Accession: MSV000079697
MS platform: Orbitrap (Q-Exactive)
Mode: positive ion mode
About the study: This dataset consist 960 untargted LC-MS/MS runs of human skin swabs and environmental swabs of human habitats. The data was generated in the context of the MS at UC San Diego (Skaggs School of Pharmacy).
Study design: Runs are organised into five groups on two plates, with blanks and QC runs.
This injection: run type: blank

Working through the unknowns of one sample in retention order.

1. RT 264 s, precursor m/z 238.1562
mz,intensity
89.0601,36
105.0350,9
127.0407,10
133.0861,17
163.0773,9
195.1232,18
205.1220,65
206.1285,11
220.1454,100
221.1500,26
Neutral losses: H2O to 220.1454. Low-mass fragments fit 89.0601 C4H9O2+. Often a marker: 89.0601 (polyethylene glycol unit); isomers are possible. Formula: undetermined. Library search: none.

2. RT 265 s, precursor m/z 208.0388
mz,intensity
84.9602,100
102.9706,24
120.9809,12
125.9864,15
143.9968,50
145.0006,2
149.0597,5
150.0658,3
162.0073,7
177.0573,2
Reads as calcium adduct ion (CaC7H10N3O2+).

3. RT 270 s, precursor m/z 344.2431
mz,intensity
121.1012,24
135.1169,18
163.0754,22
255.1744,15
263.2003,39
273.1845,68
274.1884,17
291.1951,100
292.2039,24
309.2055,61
Likely formula C18H30O5 ([M+NH4]+, ion C18H34NO5+).

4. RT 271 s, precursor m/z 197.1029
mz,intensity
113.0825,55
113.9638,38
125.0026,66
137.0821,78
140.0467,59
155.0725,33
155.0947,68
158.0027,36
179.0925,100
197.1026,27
Neutral losses: H2O to 179.0925, C2H4O2 to 137.0821. The ion is C8H13N4O2+. This scan alone may not settle the call.

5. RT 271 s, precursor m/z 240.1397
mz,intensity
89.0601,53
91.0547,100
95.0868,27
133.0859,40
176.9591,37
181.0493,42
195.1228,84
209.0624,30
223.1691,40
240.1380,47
Low-mass fragments fit 91.0547 C7H7+, 89.0601 C4H9O2+. Often a marker: 91.0547 (benzyl or tropylium), 89.0601 (polyethylene glycol unit); isomers are possible. Formula: undetermined. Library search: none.

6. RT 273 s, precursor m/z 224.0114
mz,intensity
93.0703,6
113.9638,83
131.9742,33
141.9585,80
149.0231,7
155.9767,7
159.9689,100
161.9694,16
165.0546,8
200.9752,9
Reads as inorganic or metal-containing ion.

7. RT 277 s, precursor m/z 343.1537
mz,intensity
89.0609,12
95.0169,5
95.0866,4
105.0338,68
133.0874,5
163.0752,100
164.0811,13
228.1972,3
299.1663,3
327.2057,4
Ion formula probably C20H23O5+. Possibly formed in the source.

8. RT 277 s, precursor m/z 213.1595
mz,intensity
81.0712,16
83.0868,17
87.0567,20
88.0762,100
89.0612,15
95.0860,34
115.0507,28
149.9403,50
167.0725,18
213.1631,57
Low-mass fragments fit 115.0507 C4H7N2O2+, 95.0860 C7H11+, 88.0762 C4H10NO+. Formula: undetermined. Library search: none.

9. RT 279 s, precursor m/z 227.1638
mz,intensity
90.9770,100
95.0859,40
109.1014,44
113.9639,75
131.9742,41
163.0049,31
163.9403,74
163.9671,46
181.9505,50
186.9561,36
Ion formula probably C13H23O3+. Some main peaks are unassigned, so the spectrum may be mixed.

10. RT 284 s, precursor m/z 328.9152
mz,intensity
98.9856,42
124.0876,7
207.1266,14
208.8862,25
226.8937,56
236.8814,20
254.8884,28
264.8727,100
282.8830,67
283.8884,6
Reads as inorganic or metal-containing ion.

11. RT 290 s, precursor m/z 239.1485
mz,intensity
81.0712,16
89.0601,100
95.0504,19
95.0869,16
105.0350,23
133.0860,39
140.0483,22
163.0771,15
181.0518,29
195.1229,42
Likely formula C10H22O6 ([M+H]+, ion C10H23O6+).

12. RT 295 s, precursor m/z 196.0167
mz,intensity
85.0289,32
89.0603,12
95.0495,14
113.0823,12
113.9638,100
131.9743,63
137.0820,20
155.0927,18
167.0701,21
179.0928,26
Reads as iron adduct ion (FeC6H10N3O+).

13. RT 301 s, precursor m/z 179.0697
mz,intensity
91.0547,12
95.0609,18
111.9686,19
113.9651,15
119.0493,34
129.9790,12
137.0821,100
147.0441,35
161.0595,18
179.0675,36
Neutral losses: H2O to 161.0595, CH4O to 147.0441, C2H4O2 to 119.0493. Ion formula probably C10H11O3+.

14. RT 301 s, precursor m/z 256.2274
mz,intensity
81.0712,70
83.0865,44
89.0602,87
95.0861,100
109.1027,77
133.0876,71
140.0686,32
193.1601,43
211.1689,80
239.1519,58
Ion formula probably C15H30NO2+.

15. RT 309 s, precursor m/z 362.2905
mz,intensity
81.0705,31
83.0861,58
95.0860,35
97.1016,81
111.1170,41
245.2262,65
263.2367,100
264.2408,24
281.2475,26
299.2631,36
Ion formula probably C19H40NO5+.
